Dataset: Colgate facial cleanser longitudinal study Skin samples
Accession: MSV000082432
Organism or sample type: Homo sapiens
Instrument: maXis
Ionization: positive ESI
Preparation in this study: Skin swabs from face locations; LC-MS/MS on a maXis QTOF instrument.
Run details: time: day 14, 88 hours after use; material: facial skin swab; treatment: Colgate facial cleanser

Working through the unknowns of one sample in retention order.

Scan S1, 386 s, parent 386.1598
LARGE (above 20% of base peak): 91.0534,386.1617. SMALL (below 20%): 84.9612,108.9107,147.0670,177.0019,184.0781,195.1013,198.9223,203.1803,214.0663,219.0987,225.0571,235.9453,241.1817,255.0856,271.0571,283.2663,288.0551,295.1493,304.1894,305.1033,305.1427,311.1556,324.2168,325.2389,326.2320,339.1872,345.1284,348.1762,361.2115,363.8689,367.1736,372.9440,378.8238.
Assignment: Best ion formula, uncertain: C22H20N5O2+. A better scan would help confirm this.

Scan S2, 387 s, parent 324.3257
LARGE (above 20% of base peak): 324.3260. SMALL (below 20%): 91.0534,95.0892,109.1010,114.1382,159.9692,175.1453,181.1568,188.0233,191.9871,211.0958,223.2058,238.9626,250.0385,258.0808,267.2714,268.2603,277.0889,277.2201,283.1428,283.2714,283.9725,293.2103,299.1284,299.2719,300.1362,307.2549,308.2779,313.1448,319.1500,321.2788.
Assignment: Best ion formula, uncertain: C21H42NO+. A better scan would help confirm this.

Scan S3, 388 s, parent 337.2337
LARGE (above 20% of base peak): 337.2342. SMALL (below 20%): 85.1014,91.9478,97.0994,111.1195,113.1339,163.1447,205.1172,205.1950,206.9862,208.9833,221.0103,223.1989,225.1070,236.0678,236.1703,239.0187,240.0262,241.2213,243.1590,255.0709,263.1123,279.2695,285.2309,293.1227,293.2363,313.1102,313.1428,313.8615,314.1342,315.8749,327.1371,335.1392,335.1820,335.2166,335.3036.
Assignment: Best ion formula, uncertain: C20H33O4+. A better scan would help confirm this.

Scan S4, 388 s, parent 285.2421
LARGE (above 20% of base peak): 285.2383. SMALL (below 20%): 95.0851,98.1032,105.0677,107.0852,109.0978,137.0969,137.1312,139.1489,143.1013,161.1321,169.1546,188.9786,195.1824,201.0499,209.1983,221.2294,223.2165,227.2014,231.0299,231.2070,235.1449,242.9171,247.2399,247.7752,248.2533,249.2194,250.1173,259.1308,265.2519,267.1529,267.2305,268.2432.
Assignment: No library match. No confident formula. Mass differences fit H2O to 267.2305. Fragments with one fitting formula: 139.1489 C10H19+, 95.0851 C7H11+.

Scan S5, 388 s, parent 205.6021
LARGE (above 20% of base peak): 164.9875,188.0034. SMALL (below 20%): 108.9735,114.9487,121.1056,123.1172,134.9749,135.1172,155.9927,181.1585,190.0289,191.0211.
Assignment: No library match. No confident formula.

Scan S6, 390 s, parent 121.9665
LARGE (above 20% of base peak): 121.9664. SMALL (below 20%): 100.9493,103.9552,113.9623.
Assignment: Reads as inorganic or metal-containing ion.

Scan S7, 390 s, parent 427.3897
LARGE (above 20% of base peak): 324.3256 [C21H42NO+],427.3873 [C25H51N2O3+ precursor]. SMALL (below 20%): 95.0837,190.9497,277.2206,289.0572,295.0717,309.2798 [C20H37O2+],310.2765,313.2410,325.3319,326.3292,357.1872,373.2136,384.2046.
Assignment: [M+H]+ of C25H50N2O3; a weak lead is carboxymethyl-dimethyl-[3-(octadecanoylamino)propyl]azanium, CCCCCCCCCCCCCCCCCC(=O)NCCC[N+](C)(C)CC(=O)[O-] or something close to it.
Ranked candidates for C25H50N2O3 [M+H]+: carboxymethyl-dimethyl-[3-(octadecanoylamino)propyl]azanium, CCCCCCCCCCCCCCCCCC(=O)NCCC[N+](C)(C)CC(=O)[O-]: 0.68; CC(C)CCCCCCCCCCCCCCC(=O)NCCC[N+](C)(C)CC(=O)[O-]: 0.06; something else: 0.26

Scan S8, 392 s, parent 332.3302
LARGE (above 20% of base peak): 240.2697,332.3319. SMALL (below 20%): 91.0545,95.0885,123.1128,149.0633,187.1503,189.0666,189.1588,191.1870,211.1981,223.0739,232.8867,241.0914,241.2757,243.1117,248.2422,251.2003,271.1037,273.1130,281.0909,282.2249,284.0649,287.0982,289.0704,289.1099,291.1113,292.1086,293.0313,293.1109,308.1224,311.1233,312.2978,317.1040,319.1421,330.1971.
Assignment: [M]+ of C23H42N; a weak lead is Benzyl-dimethyl-tetradecylammonium, CCCCCCCCCCCCCC[N+](C)(C)Cc1ccccc1 or something close to it.

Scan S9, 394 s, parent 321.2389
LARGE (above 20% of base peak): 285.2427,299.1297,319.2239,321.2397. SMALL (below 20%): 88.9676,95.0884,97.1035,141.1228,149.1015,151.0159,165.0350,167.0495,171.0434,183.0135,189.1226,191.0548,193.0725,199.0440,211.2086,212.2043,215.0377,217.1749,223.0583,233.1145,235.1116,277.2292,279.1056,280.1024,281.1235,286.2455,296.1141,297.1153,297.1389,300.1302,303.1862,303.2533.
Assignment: Best ion formula, uncertain: C20H33O3+. A better scan would help confirm this.

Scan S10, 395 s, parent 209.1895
LARGE (above 20% of base peak): 191.1799 [C14H23+],209.1897 [C14H25O+ precursor]. SMALL (below 20%): 81.0746,83.0501 [C5H7O+],83.0855,93.0677,95.0648,95.0839,97.0659 [C6H9O+],97.1020 [C7H13+],99.0823,109.1021 [C8H13+],110.1094,111.0817,111.1186,112.1130,121.1021 [C9H13+],122.1085,123.1166 [C9H15+],125.0971 [C8H13O+],133.9689,135.1183,136.1149,139.1092,142.0443,149.1313 [C11H17+],153.1235,167.0480,168.9592,187.9718,192.1836,194.1012.
Assignment: C14H25O+; most likely C14H26O2 as [M+H-H2O]+. No structure assigned. A better scan would help confirm this.

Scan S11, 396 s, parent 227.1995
LARGE (above 20% of base peak): 191.1779 [C14H23+],209.1894 [C14H25O+],227.1996 [C14H27O2+ precursor]. SMALL (below 20%): 83.0852,85.1021,95.0864 [C7H11+],97.0649,97.1025,99.1156,101.0614,107.0862 [C8H11+],109.1012 [C8H13+],111.0805 [C7H11O+],111.1145,115.0742 [C6H11O2+],121.1015 [C9H13+],123.1172,125.0990,125.1318,129.0922,135.1165,136.1215,137.1306,139.1123 [C9H15O+],143.1060 [C8H15O2+],143.1422,149.1343,151.1473,153.1261 [C10H17O+],157.1229 [C9H17O2+],167.1404,167.1783 [C12H23+],171.1360,185.1585,192.1843,210.1926.
Assignment: [M+H]+ of C14H26O2; a weak lead is delta-Tetradecalactone, CCCCCCCCCC1CCCC(=O)O1 or something close to it. Likely class: Lactones.
Ranked candidates for C14H26O2 [M+H]+: delta-Tetradecalactone, CCCCCCCCCC1CCCC(=O)O1: 0.36; gamma-Tetradecalactone, CCCCCCCCCCC1CCC(=O)O1: 0.07; 8-heptyloxocan-2-one, CCCCCCCC1CCCCCC(=O)O1: 0.04; something else: 0.53

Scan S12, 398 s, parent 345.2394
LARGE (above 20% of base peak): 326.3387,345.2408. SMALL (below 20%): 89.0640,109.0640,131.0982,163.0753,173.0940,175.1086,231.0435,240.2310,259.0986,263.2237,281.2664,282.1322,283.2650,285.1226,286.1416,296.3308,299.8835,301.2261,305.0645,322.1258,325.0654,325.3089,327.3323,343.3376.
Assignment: Best ion formula, uncertain: C22H33O3+. A better scan would help confirm this.

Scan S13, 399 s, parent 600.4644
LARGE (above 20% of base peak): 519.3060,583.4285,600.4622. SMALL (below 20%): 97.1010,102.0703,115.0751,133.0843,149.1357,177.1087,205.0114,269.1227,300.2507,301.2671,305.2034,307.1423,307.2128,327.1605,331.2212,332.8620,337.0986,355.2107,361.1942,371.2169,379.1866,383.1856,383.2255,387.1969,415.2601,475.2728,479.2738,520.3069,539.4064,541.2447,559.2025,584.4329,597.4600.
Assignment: Best ion formula, uncertain: C30H66NO10+.

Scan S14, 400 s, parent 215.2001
LARGE (above 20% of base peak): 215.2018 [C13H27O2+ precursor]. SMALL (below 20%): 81.0678,85.1027,87.0446 [C4H7O2+],89.0612,90.0644,95.0858 [C7H11+],97.0663,97.1018 [C7H13+],98.1037,101.0638,103.0750 [C5H11O2+],107.0842 [C8H11+],109.1021 [C8H13+],111.0815 [C7H11O+],117.0920 [C6H13O2+],121.0892,129.0958,131.1058 [C7H15O2+],131.9300,132.1138,135.0986,135.1177 [C10H15+],143.1110,145.1256,149.1331 [C11H17+],149.9470,153.1254,172.9555,173.1559,174.0310,174.9517,190.9789,191.9734,195.1855,213.1865.
Assignment: C13H27O2+; most likely C13H26O2 as [M+H]+. No structure assigned. Likely class: Fatty Acyls.
Ranked candidates for C13H26O2 [M+H]+: Methyl laurate, CCCCCCCCCCCC(=O)OC: 0.19; something else: 0.81

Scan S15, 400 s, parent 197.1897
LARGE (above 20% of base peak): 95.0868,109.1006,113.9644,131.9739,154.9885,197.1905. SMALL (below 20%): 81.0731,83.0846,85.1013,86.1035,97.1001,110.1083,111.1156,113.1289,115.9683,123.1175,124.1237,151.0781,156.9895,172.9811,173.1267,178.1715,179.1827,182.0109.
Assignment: The ion is C13H25O+. A better scan would help confirm this.
